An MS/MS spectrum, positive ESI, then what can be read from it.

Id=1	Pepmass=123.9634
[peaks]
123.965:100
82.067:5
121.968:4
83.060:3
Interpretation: Reads as inorganic or metal-containing ion. A better scan would help confirm this. Confidence 0.68. RT 609 s.

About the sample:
Species: Homo sapiens
Instrument: maXis
Study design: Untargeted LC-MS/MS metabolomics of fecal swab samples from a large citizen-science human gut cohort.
Clinical group: healthy
Material: feces
Extract: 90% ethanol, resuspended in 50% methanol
Study: AmericanGut3K dataset
